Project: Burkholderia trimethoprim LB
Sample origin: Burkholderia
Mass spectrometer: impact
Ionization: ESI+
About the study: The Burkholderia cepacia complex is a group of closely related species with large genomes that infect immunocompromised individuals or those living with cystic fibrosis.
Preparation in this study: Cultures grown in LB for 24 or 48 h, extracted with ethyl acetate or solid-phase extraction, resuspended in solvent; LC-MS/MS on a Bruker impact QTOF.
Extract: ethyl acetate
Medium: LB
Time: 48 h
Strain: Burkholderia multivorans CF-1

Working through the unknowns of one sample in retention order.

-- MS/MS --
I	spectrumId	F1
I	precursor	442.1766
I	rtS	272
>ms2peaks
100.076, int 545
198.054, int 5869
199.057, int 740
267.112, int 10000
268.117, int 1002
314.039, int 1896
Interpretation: Candidate ion formulas, none certain: C19H29N3O7P+ 0.14. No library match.

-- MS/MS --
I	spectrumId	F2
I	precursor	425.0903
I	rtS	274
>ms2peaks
86.061, int 2460 [C4H8NO+]
104.027, int 1046 [C4H7ClN+]
114.056, int 2913 [C5H8NO2+]
276.020, int 992 [C11H12Cl2NO3+]
294.030, int 2386 [C11H14Cl2NO4+]
312.040, int 10000 [C11H16Cl2NO5+]
313.043, int 1078
314.039, int 3020
407.077, int 1694 [C16H21Cl2N2O6+ (loss of H2O)]
425.088, int 2913 [precursor]
Interpretation: Tentatively CC(=O)NC(C)C(=O)NC1C2C(=C(O)CC(O)C2O)C(=O)OC1(C)C(Cl)Cl (C16H22Cl2N2O7, [M+H]+). (p = 0.57).
Candidates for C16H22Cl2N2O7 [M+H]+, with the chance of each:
- CC(=O)NC(C)C(=O)NC1C2C(=C(O)CC(O)C2O)C(=O)OC1(C)C(Cl)Cl (0.57)
- not listed (0.43)

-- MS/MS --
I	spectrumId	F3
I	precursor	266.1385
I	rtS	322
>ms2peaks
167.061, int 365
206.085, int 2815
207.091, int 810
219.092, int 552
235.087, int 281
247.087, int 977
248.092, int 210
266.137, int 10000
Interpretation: Tentative composition C12H21NNaO4+. Another ion of the same compound would help confirm this.

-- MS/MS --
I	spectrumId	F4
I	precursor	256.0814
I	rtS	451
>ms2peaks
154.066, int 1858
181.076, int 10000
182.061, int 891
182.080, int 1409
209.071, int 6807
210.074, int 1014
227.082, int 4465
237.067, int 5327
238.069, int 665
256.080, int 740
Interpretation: Tentative composition C14H11N2O3+. The selected precursor is its M+1 isotope peak. (p = 0.60)

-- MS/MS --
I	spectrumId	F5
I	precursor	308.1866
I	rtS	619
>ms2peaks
120.045, int 10000 [C7H6NO+]
121.048, int 523
138.054, int 3635 [C7H8NO2+]
Interpretation: Likely formula C17H25NO4 ([M+H]+, ion C17H26NO4+). (p = 0.78)

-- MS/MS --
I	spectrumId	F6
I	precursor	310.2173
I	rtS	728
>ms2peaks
173.084, int 2173 [C11H11NO+•]
196.074, int 373
197.084, int 1162 [C13H11NO+•]
198.092, int 774 [C13H12NO+]
211.102, int 532
224.107, int 651 [C15H14NO+ (loss of C6H14)]
310.217, int 10000 [precursor]
Interpretation: Likely formula C21H27NO ([M+H]+, ion C21H28NO+). (p = 0.79).
Candidates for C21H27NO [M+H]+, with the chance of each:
- CCCCCCC=CC=CCc1[nH]c2ccccc2c(=O)c1C (in silico) (0.10)
- CCCCCCCC=CC=Cc1cc(=O)c2ccccc2n1C (in silico) (0.07)
- not listed (0.83)

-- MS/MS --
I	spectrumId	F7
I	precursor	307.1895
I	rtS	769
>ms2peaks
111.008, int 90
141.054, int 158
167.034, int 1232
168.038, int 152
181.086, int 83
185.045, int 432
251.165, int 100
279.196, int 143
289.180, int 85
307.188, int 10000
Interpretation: By mass alone: 111.008 C5H3O3+. No confident formula. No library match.

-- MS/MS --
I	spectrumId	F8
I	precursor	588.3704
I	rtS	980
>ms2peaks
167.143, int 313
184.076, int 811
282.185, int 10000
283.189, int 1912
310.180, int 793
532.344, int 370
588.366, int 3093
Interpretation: Candidate ion formulas, none certain: C37H50NO5+ 0.31. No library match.

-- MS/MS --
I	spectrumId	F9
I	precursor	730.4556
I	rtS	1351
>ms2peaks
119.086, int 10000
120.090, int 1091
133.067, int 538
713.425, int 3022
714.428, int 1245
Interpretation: Losses from the precursor: NH3 to 713.425. By mass alone: 119.086 C9H11+. Candidate ion formulas, none certain: C45H59F3N3O2+ 0.14. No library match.
